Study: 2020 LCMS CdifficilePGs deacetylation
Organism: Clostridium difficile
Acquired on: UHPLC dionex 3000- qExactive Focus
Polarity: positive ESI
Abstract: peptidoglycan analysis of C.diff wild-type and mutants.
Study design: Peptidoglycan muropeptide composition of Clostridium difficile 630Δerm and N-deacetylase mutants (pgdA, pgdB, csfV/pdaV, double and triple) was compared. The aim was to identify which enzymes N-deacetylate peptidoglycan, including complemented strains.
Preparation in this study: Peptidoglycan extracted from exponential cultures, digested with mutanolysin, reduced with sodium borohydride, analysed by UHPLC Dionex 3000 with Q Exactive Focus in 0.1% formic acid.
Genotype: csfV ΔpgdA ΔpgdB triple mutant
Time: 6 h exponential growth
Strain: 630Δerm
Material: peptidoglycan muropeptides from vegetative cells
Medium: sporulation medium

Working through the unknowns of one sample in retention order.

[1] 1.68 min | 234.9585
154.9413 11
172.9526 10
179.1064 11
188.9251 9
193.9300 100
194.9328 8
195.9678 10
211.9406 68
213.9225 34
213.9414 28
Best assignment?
Reads as inorganic or metal-containing ion.

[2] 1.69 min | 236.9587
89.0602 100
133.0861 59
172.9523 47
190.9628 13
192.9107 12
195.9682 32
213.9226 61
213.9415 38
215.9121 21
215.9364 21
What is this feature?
Reads as inorganic or metal-containing ion.

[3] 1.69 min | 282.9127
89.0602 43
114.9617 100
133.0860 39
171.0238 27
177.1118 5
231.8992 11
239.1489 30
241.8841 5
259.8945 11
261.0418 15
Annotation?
No formula scored well. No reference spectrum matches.

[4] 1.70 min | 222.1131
82.0657 33 C5H8N+
110.0604 51 C6H8NO+
113.0600 18 C6H9O2+
138.0550 77 C7H8NO2+ (C5H8O lost)
148.1121 51 C10H14N+ (C2H2O3 lost)
176.1071 19 C11H14NO+ (CH2O2 lost)
194.1176 100 C11H16NO2+ (CO lost)
195.1211 21
199.9970 17
222.1124 21 C12H16NO3+ (precursor)
What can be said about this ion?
Ion C12H16NO3+, likely [M+H]+ of C12H15NO3; structure open.

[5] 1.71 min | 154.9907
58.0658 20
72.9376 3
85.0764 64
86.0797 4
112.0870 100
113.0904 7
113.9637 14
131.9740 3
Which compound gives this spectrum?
No formula scored well. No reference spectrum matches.

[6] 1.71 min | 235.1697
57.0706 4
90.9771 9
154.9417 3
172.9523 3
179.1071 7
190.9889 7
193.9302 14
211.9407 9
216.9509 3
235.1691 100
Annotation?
By mass alone: 57.0706 C4H9+. No formula scored well. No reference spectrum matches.

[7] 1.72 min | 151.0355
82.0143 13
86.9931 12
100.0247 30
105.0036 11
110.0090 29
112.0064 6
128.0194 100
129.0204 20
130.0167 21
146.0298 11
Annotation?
Reads as magnesium adduct ion (MgC5H7N2O2+).

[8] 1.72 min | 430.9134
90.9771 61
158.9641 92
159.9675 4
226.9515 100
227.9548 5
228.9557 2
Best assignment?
Reads as inorganic or metal-containing ion.

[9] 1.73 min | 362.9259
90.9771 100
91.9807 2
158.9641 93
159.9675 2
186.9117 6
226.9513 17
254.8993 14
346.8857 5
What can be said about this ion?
Reads as inorganic or metal-containing ion.

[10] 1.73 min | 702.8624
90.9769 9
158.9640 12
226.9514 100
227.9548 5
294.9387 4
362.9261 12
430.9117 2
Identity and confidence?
Reads as salt cluster ion (C7H14O21P2Na9+).

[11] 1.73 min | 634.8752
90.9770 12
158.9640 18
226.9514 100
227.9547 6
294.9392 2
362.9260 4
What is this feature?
Reads as inorganic or metal-containing ion.

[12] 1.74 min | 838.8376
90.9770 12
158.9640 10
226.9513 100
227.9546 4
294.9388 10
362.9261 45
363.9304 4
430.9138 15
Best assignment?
Reads as salt cluster ion (C9H8O17F12P2Na7+).

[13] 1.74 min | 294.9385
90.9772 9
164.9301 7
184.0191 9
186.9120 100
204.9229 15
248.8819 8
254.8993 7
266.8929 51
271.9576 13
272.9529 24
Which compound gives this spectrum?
Reads as inorganic or metal-containing ion.

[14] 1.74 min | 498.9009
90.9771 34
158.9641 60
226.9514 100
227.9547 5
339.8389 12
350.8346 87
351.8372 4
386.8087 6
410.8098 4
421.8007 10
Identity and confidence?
Reads as inorganic or metal-containing ion.

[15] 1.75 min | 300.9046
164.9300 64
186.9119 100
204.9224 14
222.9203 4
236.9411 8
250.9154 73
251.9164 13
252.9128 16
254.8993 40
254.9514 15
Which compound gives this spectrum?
Reads as inorganic or metal-containing ion.

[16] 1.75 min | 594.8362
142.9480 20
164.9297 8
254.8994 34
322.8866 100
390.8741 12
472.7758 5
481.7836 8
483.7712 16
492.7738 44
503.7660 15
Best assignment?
Reads as inorganic or metal-containing ion.

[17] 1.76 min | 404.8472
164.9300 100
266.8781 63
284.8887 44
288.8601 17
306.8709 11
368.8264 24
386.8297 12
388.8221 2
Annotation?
Reads as inorganic or metal-containing ion.

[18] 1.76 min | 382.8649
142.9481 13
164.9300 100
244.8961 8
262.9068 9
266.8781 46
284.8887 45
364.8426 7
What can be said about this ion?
Reads as inorganic or metal-containing ion.

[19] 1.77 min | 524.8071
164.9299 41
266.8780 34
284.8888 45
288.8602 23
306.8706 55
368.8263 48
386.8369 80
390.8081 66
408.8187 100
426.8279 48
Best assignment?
Reads as inorganic or metal-containing ion.

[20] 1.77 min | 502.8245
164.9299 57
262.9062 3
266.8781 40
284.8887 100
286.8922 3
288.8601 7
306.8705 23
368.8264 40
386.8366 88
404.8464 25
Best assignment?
Reads as inorganic or metal-containing ion.

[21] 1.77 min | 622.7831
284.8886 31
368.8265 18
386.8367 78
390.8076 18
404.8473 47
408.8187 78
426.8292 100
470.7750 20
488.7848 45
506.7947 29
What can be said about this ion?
Reads as inorganic or metal-containing ion.

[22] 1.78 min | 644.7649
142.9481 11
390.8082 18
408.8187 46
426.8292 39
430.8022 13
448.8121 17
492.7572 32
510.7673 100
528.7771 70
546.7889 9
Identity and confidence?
Reads as inorganic or metal-containing ion.

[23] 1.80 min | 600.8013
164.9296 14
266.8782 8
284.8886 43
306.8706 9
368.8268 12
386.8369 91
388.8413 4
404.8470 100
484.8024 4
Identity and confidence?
Reads as inorganic or metal-containing ion.

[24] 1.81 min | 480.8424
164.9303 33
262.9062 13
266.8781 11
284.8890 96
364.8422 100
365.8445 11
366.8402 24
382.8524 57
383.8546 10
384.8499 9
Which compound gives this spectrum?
Reads as inorganic or metal-containing ion.

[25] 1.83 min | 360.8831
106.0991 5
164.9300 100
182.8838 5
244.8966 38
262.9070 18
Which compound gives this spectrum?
Reads as inorganic or metal-containing ion.

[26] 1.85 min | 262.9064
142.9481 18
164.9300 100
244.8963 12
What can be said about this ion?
Reads as inorganic or metal-containing ion.

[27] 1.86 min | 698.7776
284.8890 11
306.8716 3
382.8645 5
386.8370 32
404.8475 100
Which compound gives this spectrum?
Reads as inorganic or metal-containing ion.

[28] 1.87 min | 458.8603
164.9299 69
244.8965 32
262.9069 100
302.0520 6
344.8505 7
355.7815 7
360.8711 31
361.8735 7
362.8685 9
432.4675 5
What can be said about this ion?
Reads as inorganic or metal-containing ion.

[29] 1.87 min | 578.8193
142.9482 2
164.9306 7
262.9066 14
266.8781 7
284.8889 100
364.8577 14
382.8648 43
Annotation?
Reads as inorganic or metal-containing ion.

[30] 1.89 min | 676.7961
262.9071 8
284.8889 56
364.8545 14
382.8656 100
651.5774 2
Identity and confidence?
Reads as inorganic or metal-containing ion.

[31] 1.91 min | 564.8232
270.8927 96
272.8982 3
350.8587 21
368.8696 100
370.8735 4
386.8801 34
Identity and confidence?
Reads as inorganic or metal-containing ion.

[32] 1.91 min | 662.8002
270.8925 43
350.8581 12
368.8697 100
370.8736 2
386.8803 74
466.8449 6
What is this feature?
Reads as inorganic or metal-containing ion.

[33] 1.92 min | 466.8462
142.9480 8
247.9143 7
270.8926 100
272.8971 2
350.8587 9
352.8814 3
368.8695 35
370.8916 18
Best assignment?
Reads as inorganic or metal-containing ion.

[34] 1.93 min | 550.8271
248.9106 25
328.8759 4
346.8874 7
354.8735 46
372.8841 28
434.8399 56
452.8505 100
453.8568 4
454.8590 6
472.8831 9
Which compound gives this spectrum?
Reads as inorganic or metal-containing ion.
